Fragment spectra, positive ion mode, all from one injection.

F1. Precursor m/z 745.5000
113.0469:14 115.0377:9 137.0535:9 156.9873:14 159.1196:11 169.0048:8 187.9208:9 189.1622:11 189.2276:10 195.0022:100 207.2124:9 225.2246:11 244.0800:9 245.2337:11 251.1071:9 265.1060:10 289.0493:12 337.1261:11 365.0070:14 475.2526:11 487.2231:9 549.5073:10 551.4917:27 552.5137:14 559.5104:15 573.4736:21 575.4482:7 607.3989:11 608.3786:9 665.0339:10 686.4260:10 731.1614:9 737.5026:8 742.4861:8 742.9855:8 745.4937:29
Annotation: Ion formula probably C38H75NaO10P+. RT = 10.4 min.
Peak formulas, by exact mass: 745.4937 C38H75NaO10P+ precursor | 607.3989 C31H60O9P+ (loss of C7H15NaO) | 559.5104 C37H67O3+ (loss of CH8NaO7P) | 251.1071 C17H15O2+ | 195.0022 C3H9NaO6P+

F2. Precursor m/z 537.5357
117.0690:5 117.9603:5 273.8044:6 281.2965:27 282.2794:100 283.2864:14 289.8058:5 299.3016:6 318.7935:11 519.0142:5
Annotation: [M+H]+ of C34H68N2O2; a weak lead is N-[2-(hexadecanoylamino)ethyl]hexadecanamide, CCCCCCCCCCCCCCCC(=O)NCCNC(=O)CCCCCCCCCCCCCCC or something close to it. (p = 0.58). RT = 10.4 min.
Candidates for C34H68N2O2 [M+H]+, with the chance of each: 0.58 N-[2-(hexadecanoylamino)ethyl]hexadecanamide, CCCCCCCCCCCCCCCC(=O)NCCNC(=O)CCCCCCCCCCCCCCC | 0.42 not listed
Peak formulas, by exact mass: 282.2794 C18H36NO+ | 281.2965 C18H37N2+ | 117.0690 C9H9+

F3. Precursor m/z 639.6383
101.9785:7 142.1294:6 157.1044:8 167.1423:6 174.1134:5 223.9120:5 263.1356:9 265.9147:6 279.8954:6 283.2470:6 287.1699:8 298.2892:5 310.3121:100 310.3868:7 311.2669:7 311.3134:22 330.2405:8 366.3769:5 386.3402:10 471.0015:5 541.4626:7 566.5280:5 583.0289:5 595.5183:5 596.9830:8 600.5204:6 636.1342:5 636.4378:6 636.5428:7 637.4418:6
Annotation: A weak lead: Cer 40:1;O2, C40H79NO3, [M+NH4]+. (p = 0.57). RT = 10.4 min.
Peak formulas, by exact mass: 311.2669 C18H35N2O2+ | 310.3121 C20H40NO+ | 174.1134 C8H16NO3+ | 167.1423 C11H19O+

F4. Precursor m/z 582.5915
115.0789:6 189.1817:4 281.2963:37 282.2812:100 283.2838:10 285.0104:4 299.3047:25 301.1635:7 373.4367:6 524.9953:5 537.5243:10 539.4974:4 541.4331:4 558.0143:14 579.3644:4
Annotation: Ion formula probably C36H76N3O2+. This scan alone may not settle the call. RT = 10.4 min

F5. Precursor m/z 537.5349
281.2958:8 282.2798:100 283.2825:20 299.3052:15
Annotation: [M+H]+ of C34H68N2O2; a weak lead is N-[2-(hexadecanoylamino)ethyl]hexadecanamide, CCCCCCCCCCCCCCCC(=O)NCCNC(=O)CCCCCCCCCCCCCCC or something close to it. (p = 0.68). RT = 10.4 min.
Candidates for C34H68N2O2 [M+H]+, with the chance of each: 0.68 N-[2-(hexadecanoylamino)ethyl]hexadecanamide, CCCCCCCCCCCCCCCC(=O)NCCNC(=O)CCCCCCCCCCCCCCC | 0.32 not listed
Peak formulas, by exact mass: 299.3052 C18H39N2O+ | 282.2798 C18H36NO+ | 281.2958 C18H37N2+

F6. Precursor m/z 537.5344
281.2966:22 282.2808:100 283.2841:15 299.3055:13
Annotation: [M+H]+ of C34H68N2O2; a weak lead is N-[2-(hexadecanoylamino)ethyl]hexadecanamide, CCCCCCCCCCCCCCCC(=O)NCCNC(=O)CCCCCCCCCCCCCCC or something close to it. (p = 0.68). RT = 10.5 min.
Candidates for C34H68N2O2 [M+H]+, with the chance of each: 0.68 N-[2-(hexadecanoylamino)ethyl]hexadecanamide, CCCCCCCCCCCCCCCC(=O)NCCNC(=O)CCCCCCCCCCCCCCC | 0.32 not listed
Peak formulas, by exact mass: 299.3055 C18H39N2O+ | 282.2808 C18H36NO+ | 281.2966 C18H37N2+

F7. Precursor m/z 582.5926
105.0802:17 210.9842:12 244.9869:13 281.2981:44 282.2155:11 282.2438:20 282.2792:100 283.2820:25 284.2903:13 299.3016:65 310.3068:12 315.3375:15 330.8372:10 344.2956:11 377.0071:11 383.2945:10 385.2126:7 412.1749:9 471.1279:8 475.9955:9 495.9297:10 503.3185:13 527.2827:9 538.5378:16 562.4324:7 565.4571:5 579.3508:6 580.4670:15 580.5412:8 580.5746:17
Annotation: Ion formula probably C36H76N3O2+. Much of the strong signal is not assigned to this ion. RT = 10.5 min

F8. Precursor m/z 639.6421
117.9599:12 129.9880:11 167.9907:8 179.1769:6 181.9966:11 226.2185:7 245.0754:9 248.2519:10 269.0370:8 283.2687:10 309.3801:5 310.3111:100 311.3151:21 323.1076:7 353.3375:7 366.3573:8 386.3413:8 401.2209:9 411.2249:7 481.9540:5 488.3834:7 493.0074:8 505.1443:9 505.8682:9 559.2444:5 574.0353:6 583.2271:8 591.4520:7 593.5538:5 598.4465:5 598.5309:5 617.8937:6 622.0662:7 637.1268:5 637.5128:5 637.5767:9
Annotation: Ranked ion formulas (unconfirmed): C40H83N2O3+, score 0.08. RT = 10.5 min

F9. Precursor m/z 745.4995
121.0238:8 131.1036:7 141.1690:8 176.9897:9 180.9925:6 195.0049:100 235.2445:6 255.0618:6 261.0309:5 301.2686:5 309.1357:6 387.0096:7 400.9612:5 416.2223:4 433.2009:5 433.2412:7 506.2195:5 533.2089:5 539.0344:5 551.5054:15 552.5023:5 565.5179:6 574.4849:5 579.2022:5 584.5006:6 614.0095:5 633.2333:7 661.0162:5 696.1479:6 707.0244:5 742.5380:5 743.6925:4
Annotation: Ion formula probably C38H75NaO10P+. RT = 10.6 min.
Peak formulas, by exact mass: 551.5054 C35H67O4+ (loss of C3H8NaO6P)

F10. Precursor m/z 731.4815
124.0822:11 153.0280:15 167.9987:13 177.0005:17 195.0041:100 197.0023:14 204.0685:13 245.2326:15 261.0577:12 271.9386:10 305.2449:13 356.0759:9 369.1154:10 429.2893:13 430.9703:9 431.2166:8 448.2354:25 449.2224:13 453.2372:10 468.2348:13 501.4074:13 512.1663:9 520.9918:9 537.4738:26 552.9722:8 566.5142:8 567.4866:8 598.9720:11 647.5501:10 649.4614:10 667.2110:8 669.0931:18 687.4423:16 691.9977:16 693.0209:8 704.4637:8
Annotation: Ion formula probably C37H73NaO10P+. This scan alone may not settle the call. RT = 10.6 min

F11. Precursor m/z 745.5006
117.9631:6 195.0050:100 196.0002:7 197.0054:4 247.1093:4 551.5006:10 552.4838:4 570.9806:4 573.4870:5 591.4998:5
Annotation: Likely formula C38H75O10P ([M+Na]+, ion C38H75NaO10P+). (p = 0.90). RT = 10.6 min.
Peak formulas, by exact mass: 591.4998 C37H67O5+ (loss of CH8NaO5P)

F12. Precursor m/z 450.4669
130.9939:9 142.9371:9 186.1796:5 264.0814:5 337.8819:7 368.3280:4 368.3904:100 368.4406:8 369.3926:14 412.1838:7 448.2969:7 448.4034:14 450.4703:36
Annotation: Ion formula probably C30H60NO+. This scan alone may not settle the call. (p = 0.88). RT = 10.6 min.
Peak formulas, by exact mass: 450.4703 C30H60NO+ precursor | 368.3904 C24H50NO+ (loss of C6H10)

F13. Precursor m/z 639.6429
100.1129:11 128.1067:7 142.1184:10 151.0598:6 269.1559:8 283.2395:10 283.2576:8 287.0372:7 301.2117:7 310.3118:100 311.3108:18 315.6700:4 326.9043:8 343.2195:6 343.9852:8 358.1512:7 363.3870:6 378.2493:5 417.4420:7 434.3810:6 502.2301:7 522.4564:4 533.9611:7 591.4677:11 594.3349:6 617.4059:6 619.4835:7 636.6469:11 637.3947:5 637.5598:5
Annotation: By mass alone: 100.1129 C6H14N+. Ranked ion formulas (unconfirmed): C40H83N2O3+, score 0.11. RT = 10.6 min

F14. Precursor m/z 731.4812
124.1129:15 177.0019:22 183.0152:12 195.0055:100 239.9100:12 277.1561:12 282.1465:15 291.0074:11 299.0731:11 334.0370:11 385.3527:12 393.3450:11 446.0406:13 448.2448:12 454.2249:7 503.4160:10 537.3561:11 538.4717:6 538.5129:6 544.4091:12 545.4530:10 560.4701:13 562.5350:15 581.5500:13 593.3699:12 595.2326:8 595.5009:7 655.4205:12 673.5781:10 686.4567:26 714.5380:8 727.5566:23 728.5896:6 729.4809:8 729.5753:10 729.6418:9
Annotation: Ion formula probably C37H73NaO10P+. This scan alone may not settle the call. RT = 10.7 min

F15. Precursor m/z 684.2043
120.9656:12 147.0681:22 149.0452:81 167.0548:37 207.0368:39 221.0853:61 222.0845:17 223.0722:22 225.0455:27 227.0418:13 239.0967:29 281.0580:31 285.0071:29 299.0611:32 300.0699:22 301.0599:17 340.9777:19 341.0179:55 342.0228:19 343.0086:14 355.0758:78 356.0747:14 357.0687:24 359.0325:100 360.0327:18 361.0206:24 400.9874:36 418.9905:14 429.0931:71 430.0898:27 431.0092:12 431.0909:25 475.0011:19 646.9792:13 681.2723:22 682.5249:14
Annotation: Likely siloxane background ion. This scan alone may not settle the call. (p = 0.93). RT = 10.8 min

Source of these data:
MS platform: maXis
Method: C18 UHPLC, maXis Q-TOF ESI
Run type: blank
Dataset: 20180213 NSF FGA metadata MassIVE
